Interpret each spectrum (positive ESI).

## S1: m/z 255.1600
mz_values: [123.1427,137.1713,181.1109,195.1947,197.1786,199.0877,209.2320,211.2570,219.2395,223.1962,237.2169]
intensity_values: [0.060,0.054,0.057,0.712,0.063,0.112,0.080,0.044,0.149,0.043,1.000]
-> Tentative composition C14H23O4+. This scan alone may not settle the call. Some main peaks are unassigned, so the spectrum may be mixed. RT 301 s.

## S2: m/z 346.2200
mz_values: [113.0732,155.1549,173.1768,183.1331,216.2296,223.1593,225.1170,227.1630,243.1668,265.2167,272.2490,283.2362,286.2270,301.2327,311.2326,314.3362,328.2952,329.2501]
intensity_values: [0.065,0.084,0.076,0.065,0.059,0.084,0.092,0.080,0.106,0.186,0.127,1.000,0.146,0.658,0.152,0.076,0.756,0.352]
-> Fragments with one fitting formula: 173.1768 C8H21N4+, 155.1549 C9H19N2+. RT 301 s.

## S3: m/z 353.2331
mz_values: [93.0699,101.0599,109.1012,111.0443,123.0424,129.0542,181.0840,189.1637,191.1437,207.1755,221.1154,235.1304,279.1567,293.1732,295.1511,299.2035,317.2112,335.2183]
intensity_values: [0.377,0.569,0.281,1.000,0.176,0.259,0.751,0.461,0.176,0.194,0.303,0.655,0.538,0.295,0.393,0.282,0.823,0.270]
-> Tentative composition C20H33O5+. (p = 0.74). RT 304 s.
Chance of each structure: 6,15-diketo-13,14-dihydroprostaglandinf1alpha, CCCCCC(=O)CCC1C(O)CC(O)C1CC(=O)CCCCC(=O)O as [M+H-H2O]+: 0.30 | PGI2, CCCCCC(O)C=CC1C(O)CC2OC(=CCCCC(=O)O)CC21 as [M+H]+: 0.12 | none of these: 0.58
Assigned peaks: m/z 317.2112 C20H29O3+ | m/z 293.1732 C17H25O4+ | m/z 207.1755 C14H23O+ | m/z 191.1437 C13H19O+ | m/z 189.1637 C14H21+ | m/z 129.0542 C6H9O3+ | m/z 111.0443 C6H7O2+ | m/z 109.1012 C8H13+ | m/z 101.0599 C5H9O2+ | m/z 93.0699 C7H9+

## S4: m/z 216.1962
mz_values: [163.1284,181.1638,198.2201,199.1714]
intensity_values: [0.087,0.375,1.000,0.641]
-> Ion formula C12H26NO2+; adduct and structure open. Some main peaks are unassigned, so the spectrum may be mixed. RT 307 s.

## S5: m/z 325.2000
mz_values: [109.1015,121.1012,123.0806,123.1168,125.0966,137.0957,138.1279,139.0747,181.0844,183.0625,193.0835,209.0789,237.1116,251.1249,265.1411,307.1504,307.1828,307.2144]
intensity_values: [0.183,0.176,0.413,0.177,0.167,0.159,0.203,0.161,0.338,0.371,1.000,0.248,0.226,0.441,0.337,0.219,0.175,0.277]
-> Fragments with one fitting formula: 138.1279 C9H16N+, 123.1168 C9H15+, 121.1012 C9H13+, 109.1015 C8H13+. RT 307 s.

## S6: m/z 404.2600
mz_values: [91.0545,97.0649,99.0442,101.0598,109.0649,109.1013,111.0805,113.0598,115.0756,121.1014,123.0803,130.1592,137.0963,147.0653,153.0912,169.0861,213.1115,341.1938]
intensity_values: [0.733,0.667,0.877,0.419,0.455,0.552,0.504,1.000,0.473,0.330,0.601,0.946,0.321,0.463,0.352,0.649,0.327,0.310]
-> Fragments with one fitting formula: 130.1592 C8H20N+, 121.1014 C9H13+, 109.1013 C8H13+, 91.0545 C7H7+. RT 309 s.

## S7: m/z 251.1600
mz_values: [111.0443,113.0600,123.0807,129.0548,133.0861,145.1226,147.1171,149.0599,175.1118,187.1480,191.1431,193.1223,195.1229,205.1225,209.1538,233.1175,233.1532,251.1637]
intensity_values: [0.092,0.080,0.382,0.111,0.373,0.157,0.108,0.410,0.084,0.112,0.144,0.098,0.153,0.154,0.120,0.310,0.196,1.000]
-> Fragments with one fitting formula: 147.1171 C11H15+. Formula candidates: C10H23N2O5+ (score 0.12, explains 45%). RT 310 s.

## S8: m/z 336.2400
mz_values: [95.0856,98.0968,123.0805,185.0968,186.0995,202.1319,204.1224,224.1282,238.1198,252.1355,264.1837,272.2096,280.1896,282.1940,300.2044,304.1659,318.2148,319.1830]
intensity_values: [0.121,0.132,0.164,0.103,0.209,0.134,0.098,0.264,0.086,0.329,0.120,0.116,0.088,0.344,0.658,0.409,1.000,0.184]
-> Fragments with one fitting formula: 98.0968 C6H12N+, 95.0856 C7H11+. RT 311 s.

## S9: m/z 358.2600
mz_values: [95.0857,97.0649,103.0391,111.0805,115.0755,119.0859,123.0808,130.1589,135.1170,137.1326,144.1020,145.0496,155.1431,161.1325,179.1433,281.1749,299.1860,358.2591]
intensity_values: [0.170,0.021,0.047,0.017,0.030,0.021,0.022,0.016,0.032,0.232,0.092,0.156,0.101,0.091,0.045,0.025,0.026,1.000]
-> Neutral losses: C3H9N to 299.1860. Fragments with one fitting formula: 137.1326 C10H17+, 135.1170 C10H15+, 130.1589 C8H20N+, 119.0859 C9H11+, 103.0391 C4H7O3+, 95.0857 C7H11+. RT 316 s.

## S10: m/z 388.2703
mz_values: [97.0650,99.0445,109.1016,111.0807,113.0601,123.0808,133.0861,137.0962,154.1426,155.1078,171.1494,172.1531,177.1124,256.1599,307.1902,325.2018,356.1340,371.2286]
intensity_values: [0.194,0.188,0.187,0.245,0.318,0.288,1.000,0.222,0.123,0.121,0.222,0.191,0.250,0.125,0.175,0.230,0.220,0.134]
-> Fragments with one fitting formula: 155.1078 C9H15O2+, 109.1016 C8H13+. Formula candidates: C20H38NO6+ (score 0.21, explains 74%). RT 321 s.

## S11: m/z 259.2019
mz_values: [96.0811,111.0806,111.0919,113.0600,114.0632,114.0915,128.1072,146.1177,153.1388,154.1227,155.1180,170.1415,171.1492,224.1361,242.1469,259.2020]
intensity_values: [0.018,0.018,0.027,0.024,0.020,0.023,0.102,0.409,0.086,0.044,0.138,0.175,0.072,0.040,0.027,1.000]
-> Tentative composition C13H27N2O3+. (p = 0.58). RT 324 s.
Assigned peaks: m/z 259.2020 C13H27N2O3+ precursor | m/z 171.1492 C9H19N2O+ | m/z 155.1180 C8H15N2O+ | m/z 154.1227 C9H16NO+ | m/z 153.1388 C9H17N2+ | m/z 146.1177 C7H16NO2+ | m/z 128.1072 C7H14NO+ | m/z 114.0915 C6H12NO+ | m/z 113.0600 C6H9O2+ | m/z 111.0919 C6H11N2+ | m/z 111.0806 C7H11O+ | m/z 96.0811 C6H10N+

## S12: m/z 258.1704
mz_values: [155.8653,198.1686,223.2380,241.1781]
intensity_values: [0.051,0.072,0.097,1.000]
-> Tentative composition C13H24NO4+. This scan alone may not settle the call. Some main peaks are unassigned, so the spectrum may be mixed. RT 329 s.

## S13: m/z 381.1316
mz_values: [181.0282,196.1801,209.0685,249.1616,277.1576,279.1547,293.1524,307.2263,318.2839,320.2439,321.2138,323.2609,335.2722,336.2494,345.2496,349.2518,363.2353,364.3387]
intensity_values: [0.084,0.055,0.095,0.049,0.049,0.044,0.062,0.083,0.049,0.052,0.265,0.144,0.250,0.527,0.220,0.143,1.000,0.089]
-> Tentative composition C20H22NaO6+. Another ion of the same compound would help confirm this. Some main peaks are unassigned, so the spectrum may be mixed. RT 334 s.

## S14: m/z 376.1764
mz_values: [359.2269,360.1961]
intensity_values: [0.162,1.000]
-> Tentative composition C20H26NO6+. This scan alone may not settle the call. Some main peaks are unassigned, so the spectrum may be mixed. RT 335 s.

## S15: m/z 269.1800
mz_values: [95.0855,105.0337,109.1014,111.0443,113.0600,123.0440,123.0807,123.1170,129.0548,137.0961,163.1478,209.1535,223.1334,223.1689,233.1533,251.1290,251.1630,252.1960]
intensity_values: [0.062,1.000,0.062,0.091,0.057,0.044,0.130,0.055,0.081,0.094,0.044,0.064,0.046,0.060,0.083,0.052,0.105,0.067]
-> Fragments with one fitting formula: 123.1170 C9H15+, 109.1014 C8H13+, 95.0855 C7H11+. RT 335 s.

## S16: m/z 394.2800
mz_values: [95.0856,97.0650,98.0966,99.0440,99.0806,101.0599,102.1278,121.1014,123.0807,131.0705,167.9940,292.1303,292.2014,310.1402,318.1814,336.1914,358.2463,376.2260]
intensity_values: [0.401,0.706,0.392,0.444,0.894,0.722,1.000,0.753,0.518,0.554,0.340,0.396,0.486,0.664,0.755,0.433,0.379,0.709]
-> Fragments with one fitting formula: 121.1014 C9H13+, 102.1278 C6H16N+, 98.0966 C6H12N+, 95.0856 C7H11+. RT 340 s.

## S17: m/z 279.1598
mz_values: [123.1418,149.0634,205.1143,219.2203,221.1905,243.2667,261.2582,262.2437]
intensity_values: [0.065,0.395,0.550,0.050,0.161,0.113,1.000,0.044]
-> Ion formula C16H23O4+; adduct and structure open. This scan alone may not settle the call. Some main peaks are unassigned, so the spectrum may be mixed. RT 341 s.

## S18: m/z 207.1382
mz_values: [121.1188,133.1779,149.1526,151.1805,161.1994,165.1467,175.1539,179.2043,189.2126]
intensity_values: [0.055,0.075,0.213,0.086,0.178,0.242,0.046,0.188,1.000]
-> Ion formula C13H19O2+; adduct and structure open. This scan alone may not settle the call. Some main peaks are unassigned, so the spectrum may be mixed. RT 343 s.

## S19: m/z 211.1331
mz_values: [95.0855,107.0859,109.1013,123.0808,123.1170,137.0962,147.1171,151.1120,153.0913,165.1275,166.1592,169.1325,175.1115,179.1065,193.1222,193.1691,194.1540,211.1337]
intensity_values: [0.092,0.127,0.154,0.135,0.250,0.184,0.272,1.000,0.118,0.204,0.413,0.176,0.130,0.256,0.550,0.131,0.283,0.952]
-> Likely formula C12H18O3 ([M+H]+, ion C12H19O3+). (p = 0.82). RT 348 s.
Assigned peaks: m/z 211.1337 C12H19O3+ precursor | m/z 193.1222 C12H17O2+ | m/z 179.1065 C11H15O2+ | m/z 175.1115 C12H15O+ | m/z 165.1275 C11H17O+ | m/z 153.0913 C9H13O2+ | m/z 151.1120 C10H15O+ | m/z 147.1171 C11H15+ | m/z 137.0962 C9H13O+ | m/z 123.1170 C9H15+ | m/z 123.0808 C8H11O+ | m/z 109.1013 C8H13+ | m/z 107.0859 C8H11+ | m/z 95.0855 C7H11+

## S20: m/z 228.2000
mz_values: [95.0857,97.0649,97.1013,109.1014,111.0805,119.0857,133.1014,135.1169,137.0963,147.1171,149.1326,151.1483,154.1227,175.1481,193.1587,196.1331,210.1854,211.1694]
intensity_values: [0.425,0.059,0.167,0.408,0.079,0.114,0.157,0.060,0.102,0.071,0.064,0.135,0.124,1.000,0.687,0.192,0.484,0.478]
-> No confident match or formula. RT 349 s.

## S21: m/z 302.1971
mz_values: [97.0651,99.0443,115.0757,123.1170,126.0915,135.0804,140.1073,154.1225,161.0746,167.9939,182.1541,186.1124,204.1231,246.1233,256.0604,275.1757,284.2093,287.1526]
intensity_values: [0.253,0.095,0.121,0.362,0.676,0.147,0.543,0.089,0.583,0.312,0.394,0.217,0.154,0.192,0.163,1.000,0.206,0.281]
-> Fragments with one fitting formula: 123.1170 C9H15+. RT 350 s.

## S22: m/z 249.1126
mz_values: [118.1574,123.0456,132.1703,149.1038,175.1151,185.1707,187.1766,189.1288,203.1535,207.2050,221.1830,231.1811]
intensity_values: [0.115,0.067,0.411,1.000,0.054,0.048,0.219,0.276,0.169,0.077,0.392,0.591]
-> Ion formula C14H17O4+; adduct and structure open. This scan alone may not settle the call. Some main peaks are unassigned, so the spectrum may be mixed. RT 354 s.

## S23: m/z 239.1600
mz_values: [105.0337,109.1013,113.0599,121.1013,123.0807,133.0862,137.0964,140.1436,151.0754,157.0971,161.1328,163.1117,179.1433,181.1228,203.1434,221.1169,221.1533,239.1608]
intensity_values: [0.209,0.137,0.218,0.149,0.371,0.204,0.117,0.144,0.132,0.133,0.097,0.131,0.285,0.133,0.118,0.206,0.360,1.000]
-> Fragments with one fitting formula: 161.1328 C12H17+. RT 356 s.

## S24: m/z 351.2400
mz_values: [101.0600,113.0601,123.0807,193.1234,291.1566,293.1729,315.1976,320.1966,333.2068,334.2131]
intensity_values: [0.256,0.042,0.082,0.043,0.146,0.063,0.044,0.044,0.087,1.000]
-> Neutral losses: NH3 to 334.2131. Formula candidates: C18H31N4O3+ (score 0.80, explains 89%); C21H32N2NaO+ (score 0.11, explains 63%). If right, neutral C18H30N4O3, [M+H]+. Under C18H31N4O3+: fragments: 334.2131 C18H28N3O3+, 320.1966 C17H26N3O3+, 193.1234 C12H17O2+, 123.0807 C8H11O+, 113.0601 C6H9O2+, 101.0600 C5H9O2+. RT 360 s.

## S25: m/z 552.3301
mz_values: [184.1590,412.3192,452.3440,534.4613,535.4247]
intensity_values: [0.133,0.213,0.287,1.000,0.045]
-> Ion formula C26H51NO9P+; adduct and structure open. This scan alone may not settle the call. Some main peaks are unassigned, so the spectrum may be mixed. RT 361 s.

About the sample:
Organism: Mus musculus; MERS coronavirus
MS platform: LTQ Orbitrap Velos
Method: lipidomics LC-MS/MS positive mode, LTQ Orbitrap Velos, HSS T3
Treatment: icMERS-CoV MA1 infection, 5x10^4 pfu
Dose: 5x10^4 pfu
Material: lung
Time: day 2
Strain: C57BL/6J-hDPP4
Study: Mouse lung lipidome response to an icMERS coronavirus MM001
